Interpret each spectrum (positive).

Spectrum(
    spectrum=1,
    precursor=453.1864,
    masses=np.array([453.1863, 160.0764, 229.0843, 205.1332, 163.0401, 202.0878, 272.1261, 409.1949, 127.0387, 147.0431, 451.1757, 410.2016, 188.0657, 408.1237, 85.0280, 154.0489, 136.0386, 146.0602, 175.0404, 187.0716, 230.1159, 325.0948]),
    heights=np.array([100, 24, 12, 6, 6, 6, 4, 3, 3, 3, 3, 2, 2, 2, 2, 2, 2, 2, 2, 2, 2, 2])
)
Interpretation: Likely formula C21H28N2O9 ([M+H]+, ion C21H29N2O9+). This scan alone may not settle the call. Observed at 1.3 min.
Peak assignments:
- 85.0280 = C4H5O2+
- 127.0387 = C6H7O3+
- 136.0386 = C7H6NO2+
- 146.0602 = C9H8NO+
- 147.0431 = C9H7O2+
- 154.0489 = C7H8NO3+
- 160.0764 = C10H10NO+
- 187.0716 = C7H11N2O4+
- 205.1332 = C12H17N2O+
- 229.0843 = C14H13O3+
- 272.1261 = C13H20O6+•
- 409.1949 = C20H29N2O7+ (CO2 lost)
- 453.1863 = C21H29N2O9+ (precursor)
Structure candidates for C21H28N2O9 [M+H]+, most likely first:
- 0.10 CN(C)CCc1c[nH]c2ccc(OC3OC(COC(=O)CC(=O)O)C(O)C(O)C3O)cc12 (in silico)
- 0.05 CN(C)CCc1c[nH]c2cccc(OC3OC(COC(=O)CC(=O)O)C(O)C(O)C3O)c12 (in silico)
- 0.85 other

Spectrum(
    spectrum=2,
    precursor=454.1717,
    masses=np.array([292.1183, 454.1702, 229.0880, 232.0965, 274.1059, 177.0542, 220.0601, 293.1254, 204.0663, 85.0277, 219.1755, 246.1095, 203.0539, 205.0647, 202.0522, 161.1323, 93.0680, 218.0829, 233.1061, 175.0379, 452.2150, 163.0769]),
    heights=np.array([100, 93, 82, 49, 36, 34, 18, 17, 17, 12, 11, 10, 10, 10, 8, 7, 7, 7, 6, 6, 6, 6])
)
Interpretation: Likely formula C21H27NO10 ([M+H]+, ion C21H28NO10+). Observed at 1.8 min.
Peak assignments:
- 85.0277 = C4H5O2+
- 161.1323 = C12H17+
- 175.0379 = C10H7O3+
- 177.0542 = C10H9O3+
- 203.0539 = C8H11O6+
- 204.0663 = C11H10NO3+
- 205.0647 = C15H9O+
- 219.1755 = C15H23O+
- 220.0601 = C11H10NO4+
- 229.0880 = C17H11N+•
- 232.0965 = C13H14NO3+
- 274.1059 = C15H16NO4+
- 292.1183 = C15H18NO5+
- 293.1254 = C15H19NO5+•
- 454.1702 = C21H28NO10+ (precursor)

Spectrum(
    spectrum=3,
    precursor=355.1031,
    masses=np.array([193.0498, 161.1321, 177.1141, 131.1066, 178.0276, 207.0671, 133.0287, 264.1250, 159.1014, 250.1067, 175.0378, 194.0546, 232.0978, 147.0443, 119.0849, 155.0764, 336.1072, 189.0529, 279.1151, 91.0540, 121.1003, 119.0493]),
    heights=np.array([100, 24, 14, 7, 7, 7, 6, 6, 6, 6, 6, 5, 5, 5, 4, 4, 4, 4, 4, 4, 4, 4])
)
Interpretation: Likely Scopolin, COc1cc2ccc(=O)oc2cc1OC1OC(CO)C(O)C(O)C1O or a close isomer (C16H18O9, [M+H]+). Observed at 1.6 min.
Peak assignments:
- 91.0540 = C7H7+
- 119.0849 = C9H11+
- 133.0287 = C8H5O2+
- 147.0443 = C9H7O2+
- 159.1014 = C8H15O3+
- 161.1321 = C12H17+
- 175.0378 = C10H7O3+
- 193.0498 = C10H9O4+
Structure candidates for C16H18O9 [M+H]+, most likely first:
- 0.19 daphnetin 7-O-methyl ether 8-glucoside, COc1ccc2ccc(=O)oc2c1OC1OC(CO)C(O)C(O)C1O
- 0.03 COc1c(OC2OC(CO)C(O)C(O)C2O)ccc2ccc(=O)oc12
- 0.03 Scopolin, COc1cc2ccc(=O)oc2cc1OC1OC(CO)C(O)C(O)C1O
- 0.75 other

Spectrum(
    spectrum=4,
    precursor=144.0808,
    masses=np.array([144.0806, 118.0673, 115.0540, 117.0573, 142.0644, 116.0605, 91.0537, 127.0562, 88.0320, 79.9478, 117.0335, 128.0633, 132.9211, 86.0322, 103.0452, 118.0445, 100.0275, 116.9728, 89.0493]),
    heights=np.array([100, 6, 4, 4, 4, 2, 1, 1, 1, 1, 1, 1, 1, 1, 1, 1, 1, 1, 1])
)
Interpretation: The ion is C10H10N+. This scan alone may not settle the call. Observed at 1.3 min.

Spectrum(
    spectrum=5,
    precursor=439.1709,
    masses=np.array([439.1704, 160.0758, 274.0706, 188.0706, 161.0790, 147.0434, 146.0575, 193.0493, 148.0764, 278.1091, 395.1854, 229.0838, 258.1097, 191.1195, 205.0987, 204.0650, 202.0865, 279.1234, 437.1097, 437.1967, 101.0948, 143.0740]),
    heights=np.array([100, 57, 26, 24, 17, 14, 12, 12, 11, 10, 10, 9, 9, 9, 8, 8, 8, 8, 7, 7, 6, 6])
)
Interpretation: Likely formula C20H26N2O9 ([M+H]+, ion C20H27N2O9+). This scan alone may not settle the call. Observed at 1.3 min.
Peak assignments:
- 147.0434 = C9H7O2+
- 148.0764 = C9H10NO+
- 160.0758 = C10H10NO+
- 188.0706 = C11H10NO2+
- 193.0493 = C10H9O4+
- 202.0865 = C12H12NO2+
- 204.0650 = C11H10NO3+
- 258.1097 = C12H18O6+•
- 274.0706 = C14H12NO5+
- 279.1234 = C15H19O5+
- 439.1704 = C20H27N2O9+ (precursor)
Structure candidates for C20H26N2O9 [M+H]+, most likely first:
- 0.10 CNCCc1c[nH]c2ccc(OC3OC(COC(=O)CC(=O)O)C(O)C(O)C3O)cc12 (in silico)
- 0.90 other

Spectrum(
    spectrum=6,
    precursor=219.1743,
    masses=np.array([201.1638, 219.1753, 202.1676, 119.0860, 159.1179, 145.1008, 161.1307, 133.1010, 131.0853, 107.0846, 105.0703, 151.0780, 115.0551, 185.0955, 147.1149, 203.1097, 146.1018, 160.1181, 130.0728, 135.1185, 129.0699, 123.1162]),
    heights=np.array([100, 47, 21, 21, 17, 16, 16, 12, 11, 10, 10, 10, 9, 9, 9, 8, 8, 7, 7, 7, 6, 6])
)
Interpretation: The ion is C15H23O+. This scan alone may not settle the call. Observed at 1.9 min.
Peak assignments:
- 105.0703 = C8H9+
- 107.0846 = C8H11+
- 115.0551 = C9H7+
- 119.0860 = C9H11+
- 123.1162 = C9H15+ (C6H8O lost)
- 131.0853 = C10H11+ (C5H12O lost)
- 133.1010 = C10H13+ (C5H10O lost)
- 145.1008 = C11H13+ (C4H10O lost)
- 201.1638 = C15H21+ (H2O lost)
- 219.1753 = C15H23O+ (precursor)

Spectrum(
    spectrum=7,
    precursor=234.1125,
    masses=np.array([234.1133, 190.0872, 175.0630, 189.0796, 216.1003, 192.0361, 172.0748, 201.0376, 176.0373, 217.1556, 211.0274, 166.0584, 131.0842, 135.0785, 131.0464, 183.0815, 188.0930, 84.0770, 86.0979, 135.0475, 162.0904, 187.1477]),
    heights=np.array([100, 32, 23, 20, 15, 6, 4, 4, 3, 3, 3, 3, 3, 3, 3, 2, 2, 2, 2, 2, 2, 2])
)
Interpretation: Likely formula C13H15NO3 ([M+H]+, ion C13H16NO3+). Observed at 1.4 min.
Peak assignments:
- 162.0904 = C10H12NO+ (C3H4O2 lost)
- 172.0748 = C11H10NO+ (C2H6O2 lost)
- 175.0630 = C10H9NO2+•
- 189.0796 = C11H11NO2+•
- 190.0872 = C11H12NO2+ (C2H4O lost)
- 234.1133 = C13H16NO3+ (precursor)

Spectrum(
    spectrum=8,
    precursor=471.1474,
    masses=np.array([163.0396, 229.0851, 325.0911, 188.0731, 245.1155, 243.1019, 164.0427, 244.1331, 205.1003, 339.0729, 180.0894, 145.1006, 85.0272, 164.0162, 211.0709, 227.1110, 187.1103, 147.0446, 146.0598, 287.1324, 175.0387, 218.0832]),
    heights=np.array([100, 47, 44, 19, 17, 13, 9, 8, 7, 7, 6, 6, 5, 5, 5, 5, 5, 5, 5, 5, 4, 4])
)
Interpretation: Likely formula C21H26O12 ([M+H]+, ion C21H27O12+). Observed at 1.2 min.
Peak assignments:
- 145.1006 = C11H13+
- 147.0446 = C9H7O2+
- 163.0396 = C9H7O3+
- 175.0387 = C10H7O3+
- 205.1003 = C16H13+
- 227.1110 = C8H19O7+
- 229.0851 = C14H13O3+
- 243.1019 = C15H15O3+
- 245.1155 = C15H17O3+
- 325.0911 = C15H17O8+
- 339.0729 = C15H15O9+
Structure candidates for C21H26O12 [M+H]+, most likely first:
- 0.52 CC1OC(OCC2OC(Oc3ccc4ccc(=O)oc4c3)C(O)C(O)C2O)C(O)C(O)C1O
- 0.08 CC1OC(OC2C(Oc3ccc4ccc(=O)oc4c3)OC(CO)C(O)C2O)C(O)C(O)C1O
- 0.40 other

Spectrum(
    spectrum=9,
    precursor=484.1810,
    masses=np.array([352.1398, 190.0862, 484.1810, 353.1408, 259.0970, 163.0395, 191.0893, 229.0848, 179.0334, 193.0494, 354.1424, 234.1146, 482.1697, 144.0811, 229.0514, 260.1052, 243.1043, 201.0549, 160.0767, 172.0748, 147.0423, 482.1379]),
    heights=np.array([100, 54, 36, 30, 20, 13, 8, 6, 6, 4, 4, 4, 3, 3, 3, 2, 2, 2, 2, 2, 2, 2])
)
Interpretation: Best ion formula, uncertain: C22H30NO11+. This scan alone may not settle the call. Observed at 1.4 min.
Peak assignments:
- 163.0395 = C9H7O3+
- 179.0334 = C9H7O4+
- 190.0862 = C11H12NO2+
- 229.0848 = C14H13O3+
- 259.0970 = C15H15O4+
- 352.1398 = C17H22NO7+
- 484.1810 = C22H30NO11+ (precursor)

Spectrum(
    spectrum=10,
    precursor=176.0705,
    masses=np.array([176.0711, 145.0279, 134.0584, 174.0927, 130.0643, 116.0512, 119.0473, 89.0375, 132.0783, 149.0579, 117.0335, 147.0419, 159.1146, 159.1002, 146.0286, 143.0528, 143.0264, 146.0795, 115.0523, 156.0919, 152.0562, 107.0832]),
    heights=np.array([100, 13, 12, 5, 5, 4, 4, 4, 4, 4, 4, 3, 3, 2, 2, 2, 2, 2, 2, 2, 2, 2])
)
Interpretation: Likely formula C10H9NO2 ([M+H]+, ion C10H10NO2+). Observed at 1.7 min.

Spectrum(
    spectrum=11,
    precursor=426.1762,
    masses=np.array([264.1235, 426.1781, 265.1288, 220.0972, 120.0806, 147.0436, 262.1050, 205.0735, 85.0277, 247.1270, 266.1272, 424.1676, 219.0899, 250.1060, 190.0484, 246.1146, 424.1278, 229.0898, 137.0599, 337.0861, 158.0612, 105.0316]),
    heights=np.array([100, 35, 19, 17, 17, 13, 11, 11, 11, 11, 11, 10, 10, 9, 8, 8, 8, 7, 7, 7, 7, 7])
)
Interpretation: Best ion formula, uncertain: C20H28NO9+. This scan alone may not settle the call. Observed at 1.4 min.
Peak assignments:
- 85.0277 = C4H5O2+
- 120.0806 = C8H10N+
- 137.0599 = C8H9O2+
- 147.0436 = C9H7O2+
- 205.0735 = C11H11NO3+•
- 220.0972 = C12H14NO3+
- 250.1060 = C13H16NO4+
- 264.1235 = C14H18NO4+
- 426.1781 = C20H28NO9+ (precursor)

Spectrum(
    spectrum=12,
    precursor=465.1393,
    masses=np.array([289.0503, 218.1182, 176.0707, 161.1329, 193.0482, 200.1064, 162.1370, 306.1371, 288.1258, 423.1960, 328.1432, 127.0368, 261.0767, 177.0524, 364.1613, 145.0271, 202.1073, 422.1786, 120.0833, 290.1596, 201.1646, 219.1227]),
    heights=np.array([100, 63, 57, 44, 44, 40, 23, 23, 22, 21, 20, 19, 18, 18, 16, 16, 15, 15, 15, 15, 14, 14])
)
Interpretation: Best ion formula, uncertain: C22H25O11+. This scan alone may not settle the call. Much of the strong signal is not assigned to this ion. Observed at 1.7 min.

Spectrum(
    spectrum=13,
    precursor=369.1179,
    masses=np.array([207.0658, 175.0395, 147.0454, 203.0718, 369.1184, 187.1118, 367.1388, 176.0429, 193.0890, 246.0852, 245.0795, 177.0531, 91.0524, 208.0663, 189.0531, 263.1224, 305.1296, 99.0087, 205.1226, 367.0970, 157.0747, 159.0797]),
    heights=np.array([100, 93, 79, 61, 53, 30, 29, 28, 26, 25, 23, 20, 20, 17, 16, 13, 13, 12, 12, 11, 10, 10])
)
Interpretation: Likely formula C17H20O9 ([M+H]+, ion C17H21O9+). Observed at 1.8 min.

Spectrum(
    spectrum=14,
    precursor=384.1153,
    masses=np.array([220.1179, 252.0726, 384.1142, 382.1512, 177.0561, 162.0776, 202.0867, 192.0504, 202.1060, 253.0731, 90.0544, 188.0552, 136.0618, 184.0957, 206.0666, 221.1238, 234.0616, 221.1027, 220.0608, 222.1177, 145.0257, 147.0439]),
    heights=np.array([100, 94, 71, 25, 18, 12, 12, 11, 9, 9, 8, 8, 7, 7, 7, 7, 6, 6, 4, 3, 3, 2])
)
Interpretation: The ion is C14H18N5O8+. Observed at 1.2 min.
Peak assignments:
- 90.0544 = C3H8NO2+
- 136.0618 = C5H6N5+
- 162.0776 = C7H8N5+
- 188.0552 = C7H10NO5+
- 202.0867 = C12H12NO2+
- 252.0726 = C9H10N5O4+
- 384.1142 = C14H18N5O8+ (precursor)

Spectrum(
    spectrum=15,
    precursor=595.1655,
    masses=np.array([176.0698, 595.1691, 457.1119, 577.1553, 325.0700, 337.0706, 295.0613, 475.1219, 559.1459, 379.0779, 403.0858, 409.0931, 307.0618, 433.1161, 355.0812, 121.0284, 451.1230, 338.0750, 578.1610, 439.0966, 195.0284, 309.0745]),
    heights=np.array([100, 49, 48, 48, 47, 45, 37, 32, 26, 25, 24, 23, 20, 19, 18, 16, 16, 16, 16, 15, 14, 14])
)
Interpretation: The ion is C27H31O15+. Observed at 1.7 min.
Peak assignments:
- 121.0284 = C7H5O2+
- 195.0284 = C9H7O5+
- 295.0613 = C17H11O5+
- 307.0618 = C18H11O5+
- 309.0745 = C18H13O5+
- 325.0700 = C18H13O6+
- 337.0706 = C19H13O6+
- 355.0812 = C19H15O7+
- 403.0858 = C16H19O12+
- 451.1230 = C21H23O11+
- 457.1119 = C23H21O10+
- 475.1219 = C23H23O11+
- 559.1459 = C27H27O13+ (2 H2O lost)
- 577.1553 = C27H29O14+ (H2O lost)
- 595.1691 = C27H31O15+ (precursor)

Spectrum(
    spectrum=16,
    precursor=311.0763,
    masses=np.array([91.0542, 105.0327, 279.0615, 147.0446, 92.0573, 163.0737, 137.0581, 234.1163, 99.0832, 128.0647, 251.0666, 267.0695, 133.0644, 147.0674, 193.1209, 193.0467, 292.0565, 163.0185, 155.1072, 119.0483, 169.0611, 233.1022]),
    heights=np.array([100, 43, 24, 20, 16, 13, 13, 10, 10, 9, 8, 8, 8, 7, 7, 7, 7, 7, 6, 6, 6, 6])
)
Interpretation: Best ion formula, uncertain: C14H15O8+. Observed at 1.4 min.
Peak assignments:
- 91.0542 = C7H7+
- 105.0327 = C7H5O+
- 119.0483 = C8H7O+
- 133.0644 = C9H9O+
- 147.0446 = C9H7O2+

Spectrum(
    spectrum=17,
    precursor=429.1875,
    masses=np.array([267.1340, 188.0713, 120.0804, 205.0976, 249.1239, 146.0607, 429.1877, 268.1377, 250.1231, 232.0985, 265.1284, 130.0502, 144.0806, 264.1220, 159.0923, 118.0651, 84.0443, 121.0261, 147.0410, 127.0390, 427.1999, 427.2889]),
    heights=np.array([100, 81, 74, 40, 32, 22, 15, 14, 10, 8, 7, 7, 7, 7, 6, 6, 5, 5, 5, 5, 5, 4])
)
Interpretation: Ranked ion formulas (unconfirmed): C19H29N2O9+ (94% of fragment height). Losses from the precursor: C6H10O5 to 267.1340, C6H12O6 to 249.1239. Low-mass fragments fit 144.0806 C10H10N+, 130.0502 C5H8NO3+, 120.0804 C8H10N+, 118.0651 C8H8N+, 84.0443 C4H6NO+. Possible markers: 120.0804 (phenylalanine immonium). Observed at 1.2 min.

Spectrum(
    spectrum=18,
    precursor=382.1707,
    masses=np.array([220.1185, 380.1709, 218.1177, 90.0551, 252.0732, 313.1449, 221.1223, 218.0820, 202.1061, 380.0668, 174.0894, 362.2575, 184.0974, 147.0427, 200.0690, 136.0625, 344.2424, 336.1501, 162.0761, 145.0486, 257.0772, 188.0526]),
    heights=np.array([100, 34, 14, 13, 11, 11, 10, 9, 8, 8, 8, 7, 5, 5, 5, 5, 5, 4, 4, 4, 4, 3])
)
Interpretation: Tentatively CC(C)(COC1OC(CO)C(O)C(O)C1O)C(O)C(=O)NCCC(=O)O or a related isomer (C15H27NO10, [M+H]+). Observed at 1.2 min.
Peak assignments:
- 90.0551 = C3H8NO2+
- 162.0761 = C6H12NO4+
- 184.0974 = C9H14NO3+
- 202.1061 = C9H16NO4+
- 218.0820 = C12H12NO3+
- 218.1177 = C13H16NO2+
- 220.1185 = C9H18NO5+
Structure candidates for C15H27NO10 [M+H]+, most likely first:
- 0.18 CC(C)(COC1OC(CO)C(O)C(O)C1O)C(O)C(=O)NCCC(=O)O
- 0.82 other

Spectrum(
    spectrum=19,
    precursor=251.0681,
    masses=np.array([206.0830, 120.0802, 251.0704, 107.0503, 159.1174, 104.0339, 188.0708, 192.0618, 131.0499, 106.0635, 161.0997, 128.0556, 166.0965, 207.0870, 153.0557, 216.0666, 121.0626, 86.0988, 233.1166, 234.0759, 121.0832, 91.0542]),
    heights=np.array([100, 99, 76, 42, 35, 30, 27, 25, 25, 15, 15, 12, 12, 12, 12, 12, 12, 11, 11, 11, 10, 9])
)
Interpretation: Low-mass fragments fit 120.0802 C8H10N+, 104.0339 C3H6NO3+, 91.0542 C7H7+. Possible markers: 120.0802 (phenylalanine immonium). Observed at 1.7 min.

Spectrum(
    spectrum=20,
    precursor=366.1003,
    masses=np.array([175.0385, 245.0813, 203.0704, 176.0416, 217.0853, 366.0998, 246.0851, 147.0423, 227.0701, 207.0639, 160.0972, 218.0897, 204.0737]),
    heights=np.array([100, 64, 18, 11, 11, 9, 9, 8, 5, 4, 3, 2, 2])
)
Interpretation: Best ion formula, uncertain: C17H20NO6S+. Observed at 1.9 min.
Peak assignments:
- 175.0385 = C10H7O3+
- 203.0704 = C12H11O3+
- 217.0853 = C13H13O3+
- 227.0701 = C14H11O3+
- 245.0813 = C14H13O4+
- 366.0998 = C17H20NO6S+ (precursor)

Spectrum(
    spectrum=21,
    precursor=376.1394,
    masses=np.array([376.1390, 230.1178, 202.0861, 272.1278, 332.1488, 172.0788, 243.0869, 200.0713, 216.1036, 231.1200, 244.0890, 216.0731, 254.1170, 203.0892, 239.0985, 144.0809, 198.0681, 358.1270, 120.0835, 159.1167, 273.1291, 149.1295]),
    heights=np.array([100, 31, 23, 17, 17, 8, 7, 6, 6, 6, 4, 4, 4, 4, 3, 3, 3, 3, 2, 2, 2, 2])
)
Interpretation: Ranked ion formulas (unconfirmed): C14H27NNaO7S+ (93% of fragment height). Losses from the precursor: CO2 to 332.1488. Low-mass fragments fit 159.1167 C12H15+, 144.0809 C10H10N+. Observed at 1.8 min.

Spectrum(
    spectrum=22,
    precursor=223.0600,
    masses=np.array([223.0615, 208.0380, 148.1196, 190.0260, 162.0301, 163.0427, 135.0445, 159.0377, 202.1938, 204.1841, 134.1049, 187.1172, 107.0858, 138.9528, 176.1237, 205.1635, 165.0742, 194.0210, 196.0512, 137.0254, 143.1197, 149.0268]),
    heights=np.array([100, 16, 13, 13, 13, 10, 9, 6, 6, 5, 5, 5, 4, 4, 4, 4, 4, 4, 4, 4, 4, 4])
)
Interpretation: The ion is C11H11O5+. Observed at 1.7 min.

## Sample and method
Source: Citrus sinensis
Acquired on: maXis 4G
Preparation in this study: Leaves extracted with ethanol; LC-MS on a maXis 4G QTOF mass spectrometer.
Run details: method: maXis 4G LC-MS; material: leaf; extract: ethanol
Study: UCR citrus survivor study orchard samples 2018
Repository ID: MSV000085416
